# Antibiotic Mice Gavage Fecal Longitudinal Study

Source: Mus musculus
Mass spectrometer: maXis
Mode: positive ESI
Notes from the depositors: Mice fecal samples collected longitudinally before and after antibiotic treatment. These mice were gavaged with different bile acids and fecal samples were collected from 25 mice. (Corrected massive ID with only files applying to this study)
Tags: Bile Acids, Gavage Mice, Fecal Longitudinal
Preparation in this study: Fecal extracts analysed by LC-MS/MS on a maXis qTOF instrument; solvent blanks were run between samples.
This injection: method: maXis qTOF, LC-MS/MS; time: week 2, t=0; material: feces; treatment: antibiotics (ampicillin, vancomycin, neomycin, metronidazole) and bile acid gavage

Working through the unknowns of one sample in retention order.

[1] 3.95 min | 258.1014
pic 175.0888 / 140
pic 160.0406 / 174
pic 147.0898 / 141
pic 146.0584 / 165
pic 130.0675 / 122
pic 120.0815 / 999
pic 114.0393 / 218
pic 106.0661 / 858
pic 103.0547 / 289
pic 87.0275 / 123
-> Small ions: 103.0547 C8H7+. No confident formula. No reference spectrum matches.

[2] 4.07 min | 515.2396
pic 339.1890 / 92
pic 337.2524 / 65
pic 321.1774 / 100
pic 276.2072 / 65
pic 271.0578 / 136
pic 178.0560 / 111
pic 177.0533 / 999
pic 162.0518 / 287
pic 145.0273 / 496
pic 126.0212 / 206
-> Tentative composition C30H36NaO6+. (p = 0.50)

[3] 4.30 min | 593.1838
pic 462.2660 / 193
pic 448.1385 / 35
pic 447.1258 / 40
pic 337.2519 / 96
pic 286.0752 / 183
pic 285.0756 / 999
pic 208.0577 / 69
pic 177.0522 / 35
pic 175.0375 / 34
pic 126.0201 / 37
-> Tentative composition C28H33O14+. (p = 0.53)

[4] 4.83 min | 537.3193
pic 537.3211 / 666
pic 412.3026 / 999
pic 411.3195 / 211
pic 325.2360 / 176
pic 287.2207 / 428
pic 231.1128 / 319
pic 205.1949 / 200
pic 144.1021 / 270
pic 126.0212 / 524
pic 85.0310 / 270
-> Likely formula C25H48N2O8S ([M+H]+, ion C25H49N2O8S+). Class: Fatty Acyls. This scan alone may not settle the call. (p = 0.89).
Chance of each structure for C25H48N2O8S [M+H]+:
- C[N+](C)(C)CC(CC(=O)[O-])OC(=O)CCCCCCCCCCCCCCC(=O)NCCS(=O)(=O)O (in silico) 0.15
- not listed 0.85

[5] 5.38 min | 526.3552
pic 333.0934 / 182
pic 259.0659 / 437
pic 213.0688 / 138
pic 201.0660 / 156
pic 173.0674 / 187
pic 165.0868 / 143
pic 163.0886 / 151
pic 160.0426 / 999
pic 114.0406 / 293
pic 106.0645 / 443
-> Small ions: 106.0645 C7H8N+. No confident formula. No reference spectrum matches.

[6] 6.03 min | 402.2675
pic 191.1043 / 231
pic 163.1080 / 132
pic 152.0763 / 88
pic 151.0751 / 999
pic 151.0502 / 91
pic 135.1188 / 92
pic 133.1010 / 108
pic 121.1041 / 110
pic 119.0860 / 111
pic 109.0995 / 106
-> Small ions: 133.1010 C10H13+, 119.0860 C9H11+. No confident formula. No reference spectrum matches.

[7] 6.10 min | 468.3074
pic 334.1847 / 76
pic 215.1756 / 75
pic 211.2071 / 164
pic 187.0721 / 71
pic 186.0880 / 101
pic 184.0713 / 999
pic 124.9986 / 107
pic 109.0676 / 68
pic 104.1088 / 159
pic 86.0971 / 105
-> Composition C22H47NO7P+; not identified further.

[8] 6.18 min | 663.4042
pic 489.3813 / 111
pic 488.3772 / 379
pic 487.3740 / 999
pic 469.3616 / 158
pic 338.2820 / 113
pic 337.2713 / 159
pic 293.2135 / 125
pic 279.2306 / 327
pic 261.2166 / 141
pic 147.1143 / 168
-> Precursor loses C6H8O6 to 487.3740. Tentative composition C35H60NaO10+. This scan alone may not settle the call. (p = 0.79)

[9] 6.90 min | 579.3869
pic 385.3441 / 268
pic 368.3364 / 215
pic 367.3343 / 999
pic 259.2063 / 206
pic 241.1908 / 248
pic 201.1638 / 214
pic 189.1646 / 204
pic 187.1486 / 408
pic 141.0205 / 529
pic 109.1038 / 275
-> Fragments: 385.3441 C27H45O+, 367.3343 C27H43+, 187.1486 C14H19+. Composition C33H55O8+; not identified further.

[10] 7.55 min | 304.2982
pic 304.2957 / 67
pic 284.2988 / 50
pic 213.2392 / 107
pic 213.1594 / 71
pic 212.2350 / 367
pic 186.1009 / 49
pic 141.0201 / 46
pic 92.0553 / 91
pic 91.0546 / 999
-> [M]+ of C21H38N; probably Benzododecinium, CCCCCCCCCCCC[N+](C)(C)Cc1ccccc1 or a near isomer. Class: Benzene and substituted derivatives. This scan alone may not settle the call. (p = 0.81).
Chance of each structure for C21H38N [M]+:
- Benzododecinium, CCCCCCCCCCCC[N+](C)(C)Cc1ccccc1 0.81
- not listed 0.19

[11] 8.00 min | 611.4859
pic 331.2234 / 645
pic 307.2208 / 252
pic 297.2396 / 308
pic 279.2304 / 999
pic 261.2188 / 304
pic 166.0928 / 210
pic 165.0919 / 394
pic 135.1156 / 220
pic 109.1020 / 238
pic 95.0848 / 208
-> Tentative composition C36H67O7+. This ion alone may not settle the call.

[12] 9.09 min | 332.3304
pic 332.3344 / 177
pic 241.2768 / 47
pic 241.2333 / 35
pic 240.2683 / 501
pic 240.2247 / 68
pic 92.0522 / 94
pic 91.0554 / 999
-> Composition C23H42N+; not identified further. This scan alone may not settle the call.

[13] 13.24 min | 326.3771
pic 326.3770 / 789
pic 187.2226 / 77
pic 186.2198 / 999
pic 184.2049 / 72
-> Composition C22H48N+; not identified further. This scan alone may not settle the call.
